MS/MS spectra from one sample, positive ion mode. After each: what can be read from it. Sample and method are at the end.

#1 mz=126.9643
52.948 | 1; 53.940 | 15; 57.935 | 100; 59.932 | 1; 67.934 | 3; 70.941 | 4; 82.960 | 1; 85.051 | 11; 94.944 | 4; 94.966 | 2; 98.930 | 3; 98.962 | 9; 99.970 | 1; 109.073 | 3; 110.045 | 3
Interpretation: Reads as inorganic or metal-containing ion.

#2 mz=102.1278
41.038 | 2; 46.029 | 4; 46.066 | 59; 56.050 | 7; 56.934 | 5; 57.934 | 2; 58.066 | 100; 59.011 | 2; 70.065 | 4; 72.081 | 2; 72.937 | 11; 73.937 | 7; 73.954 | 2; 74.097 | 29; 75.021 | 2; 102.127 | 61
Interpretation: [M+H]+ of C6H15N, probably Triethylamine, CCN(CC)CC. Likely class: Organonitrogen compounds.
Chance of each structure for C6H15N [M+H]+: Triethylamine, CCN(CC)CC 0.79; other 0.21
Assigned peaks: 46.066 C2H8N+ loss of C4H8; 58.066 C3H8N+ loss of C3H8; 74.097 C4H12N+ loss of C2H4; 102.127 C6H16N+ precursor

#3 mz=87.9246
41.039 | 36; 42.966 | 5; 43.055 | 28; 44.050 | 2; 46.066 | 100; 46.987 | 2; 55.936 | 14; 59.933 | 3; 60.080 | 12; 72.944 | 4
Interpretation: Formula: undetermined. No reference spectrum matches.

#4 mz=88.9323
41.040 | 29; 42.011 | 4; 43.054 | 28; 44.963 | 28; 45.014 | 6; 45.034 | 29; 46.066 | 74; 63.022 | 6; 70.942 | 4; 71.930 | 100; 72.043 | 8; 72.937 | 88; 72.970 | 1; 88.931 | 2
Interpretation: Probably not a sample metabolite as such: iron adduct ion, FeHO2+.

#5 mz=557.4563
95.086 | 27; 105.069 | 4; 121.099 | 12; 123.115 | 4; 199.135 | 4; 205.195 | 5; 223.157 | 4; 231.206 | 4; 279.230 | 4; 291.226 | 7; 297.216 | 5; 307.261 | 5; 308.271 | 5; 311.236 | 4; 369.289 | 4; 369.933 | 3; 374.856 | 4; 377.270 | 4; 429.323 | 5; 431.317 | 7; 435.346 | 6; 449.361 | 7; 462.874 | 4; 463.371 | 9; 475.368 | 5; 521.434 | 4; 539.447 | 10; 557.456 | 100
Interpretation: The ion is C36H61O4+.

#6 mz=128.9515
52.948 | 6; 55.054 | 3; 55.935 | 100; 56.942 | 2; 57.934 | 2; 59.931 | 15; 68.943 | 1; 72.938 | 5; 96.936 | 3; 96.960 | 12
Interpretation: Reads as inorganic or metal-containing ion.

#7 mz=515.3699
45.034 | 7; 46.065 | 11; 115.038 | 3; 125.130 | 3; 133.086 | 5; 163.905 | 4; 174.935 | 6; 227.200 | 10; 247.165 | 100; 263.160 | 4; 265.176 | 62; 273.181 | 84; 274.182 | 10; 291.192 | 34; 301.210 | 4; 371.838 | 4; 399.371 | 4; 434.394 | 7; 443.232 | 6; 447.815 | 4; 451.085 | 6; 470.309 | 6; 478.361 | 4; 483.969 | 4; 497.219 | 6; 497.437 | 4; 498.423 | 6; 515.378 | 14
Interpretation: By mass alone: 46.065 C2H8N+, 45.034 C2H5O+. Ranked ion formulas (unconfirmed): C27H51N2O7+ (score 0.09, explains 67%). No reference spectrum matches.

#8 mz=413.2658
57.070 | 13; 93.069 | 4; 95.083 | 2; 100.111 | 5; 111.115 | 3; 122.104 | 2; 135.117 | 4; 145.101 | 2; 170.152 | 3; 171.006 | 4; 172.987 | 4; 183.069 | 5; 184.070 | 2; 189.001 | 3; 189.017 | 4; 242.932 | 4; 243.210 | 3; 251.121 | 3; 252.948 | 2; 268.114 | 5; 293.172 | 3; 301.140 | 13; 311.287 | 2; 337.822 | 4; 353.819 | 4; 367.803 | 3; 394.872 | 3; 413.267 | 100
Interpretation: [M+Na]+ of C24H38O4; a weak lead is Diisooctyl phthalate, CC(C)CCCCCOC(=O)c1ccccc1C(=O)OCCCCCC(C)C or something close to it.

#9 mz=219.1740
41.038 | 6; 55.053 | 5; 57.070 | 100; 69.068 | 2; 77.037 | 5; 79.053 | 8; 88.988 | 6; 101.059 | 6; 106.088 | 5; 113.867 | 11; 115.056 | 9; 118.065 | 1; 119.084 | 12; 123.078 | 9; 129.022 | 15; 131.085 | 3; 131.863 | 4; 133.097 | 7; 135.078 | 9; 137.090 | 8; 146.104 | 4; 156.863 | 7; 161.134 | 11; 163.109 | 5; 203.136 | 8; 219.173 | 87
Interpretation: C15H23O+; most likely C15H22O as [M+H]+. No structure assigned.
Assigned peaks: 41.038 C3H5+ loss of C12H18O; 57.070 C4H9+ loss of C11H14O; 219.173 C15H23O+ precursor

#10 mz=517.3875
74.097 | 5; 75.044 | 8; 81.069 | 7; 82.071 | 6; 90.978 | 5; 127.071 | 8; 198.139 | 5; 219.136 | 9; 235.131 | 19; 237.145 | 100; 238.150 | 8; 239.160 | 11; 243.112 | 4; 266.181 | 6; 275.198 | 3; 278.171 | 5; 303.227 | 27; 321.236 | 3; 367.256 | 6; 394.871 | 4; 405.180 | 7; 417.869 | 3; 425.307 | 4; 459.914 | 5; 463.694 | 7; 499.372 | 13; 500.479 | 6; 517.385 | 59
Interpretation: By mass alone: 81.069 C6H9+, 75.044 C3H7O2+, 74.097 C4H12N+. Formula: undetermined. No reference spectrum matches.

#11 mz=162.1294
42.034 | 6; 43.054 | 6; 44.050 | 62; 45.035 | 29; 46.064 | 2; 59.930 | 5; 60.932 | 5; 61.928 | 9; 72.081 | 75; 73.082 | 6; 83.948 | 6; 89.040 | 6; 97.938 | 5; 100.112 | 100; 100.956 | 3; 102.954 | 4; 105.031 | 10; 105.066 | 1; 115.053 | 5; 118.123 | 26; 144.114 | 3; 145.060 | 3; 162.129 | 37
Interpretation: By mass alone: 100.112 C6H14N+, 44.050 C2H6N+, 43.054 C3H7+, 42.034 C2H4N+. Formula: undetermined. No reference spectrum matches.

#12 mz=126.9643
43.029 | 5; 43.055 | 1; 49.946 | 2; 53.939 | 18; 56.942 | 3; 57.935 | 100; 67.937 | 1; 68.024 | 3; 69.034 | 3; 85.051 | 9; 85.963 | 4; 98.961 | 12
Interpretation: Reads as inorganic or metal-containing ion.

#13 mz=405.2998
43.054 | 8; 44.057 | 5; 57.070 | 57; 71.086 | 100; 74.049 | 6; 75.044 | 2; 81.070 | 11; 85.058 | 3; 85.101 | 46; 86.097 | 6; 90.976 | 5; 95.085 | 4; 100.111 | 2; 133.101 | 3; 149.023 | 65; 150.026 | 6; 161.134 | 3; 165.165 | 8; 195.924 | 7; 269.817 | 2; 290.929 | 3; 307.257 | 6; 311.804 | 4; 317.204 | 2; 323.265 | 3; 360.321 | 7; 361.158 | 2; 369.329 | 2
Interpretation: C25H41O4+; most likely C25H40O4 as [M+H]+. No structure assigned. Likely class: Benzene and substituted derivatives.
Chance of each structure for C25H40O4 [M+H]+: 1-O-heptyl 2-O-(8-methylnonyl) benzene-1,2-dicarboxylate, CCCCCCCOC(=O)c1ccccc1C(=O)OCCCCCCCC(C)C 0.20; CC(C)CCCCCCCOC(=O)c1ccccc1C(=O)OCCCCC(C)C (in silico) 0.10; CC(C)CCCCCCOC(=O)c1ccccc1C(=O)OCCCCCC(C)C 0.05; CCCCCCCCCCOC(=O)c1ccccc1C(=O)OC(C(C)C)C(C)C 0.04; other 0.61
Assigned peaks: 43.054 C3H7+; 57.070 C4H9+; 71.086 C5H11+; 81.070 C6H9+; 85.101 C6H13+; 149.023 C8H5O3+

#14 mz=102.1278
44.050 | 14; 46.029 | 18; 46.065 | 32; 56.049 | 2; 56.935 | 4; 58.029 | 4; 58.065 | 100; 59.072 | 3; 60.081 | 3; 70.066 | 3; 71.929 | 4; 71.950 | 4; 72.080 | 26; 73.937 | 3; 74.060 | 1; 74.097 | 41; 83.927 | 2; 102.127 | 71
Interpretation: [M+H]+ of C6H15N, probably Triethylamine, CCN(CC)CC. Likely class: Organonitrogen compounds.
Chance of each structure for C6H15N [M+H]+: Triethylamine, CCN(CC)CC 0.79; other 0.21
Assigned peaks: 44.050 C2H6N+ loss of C4H10; 46.065 C2H8N+ loss of C4H8; 58.065 C3H8N+ loss of C3H8; 72.080 C4H10N+ loss of C2H6; 74.097 C4H12N+ loss of C2H4; 102.127 C6H16N+ precursor

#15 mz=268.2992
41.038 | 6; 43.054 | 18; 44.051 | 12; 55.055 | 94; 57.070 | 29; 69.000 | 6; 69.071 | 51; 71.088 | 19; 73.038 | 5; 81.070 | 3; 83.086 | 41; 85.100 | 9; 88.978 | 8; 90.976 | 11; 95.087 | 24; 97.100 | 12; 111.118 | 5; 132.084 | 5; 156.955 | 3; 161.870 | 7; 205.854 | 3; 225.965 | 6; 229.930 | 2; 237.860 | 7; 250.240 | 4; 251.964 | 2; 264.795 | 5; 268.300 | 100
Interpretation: Ranked ion formulas (unconfirmed): C18H38N+ (score 0.70, explains 46%). If C18H38N+: fragments: 83.086 C6H11+, 69.071 C5H9+, 57.070 C4H9+, 55.055 C4H7+, 43.054 C3H7+, 41.038 C3H5+. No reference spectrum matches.

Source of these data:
Source: Homo sapiens
Instrument: 6545 Q-TOF LC/MS
Title: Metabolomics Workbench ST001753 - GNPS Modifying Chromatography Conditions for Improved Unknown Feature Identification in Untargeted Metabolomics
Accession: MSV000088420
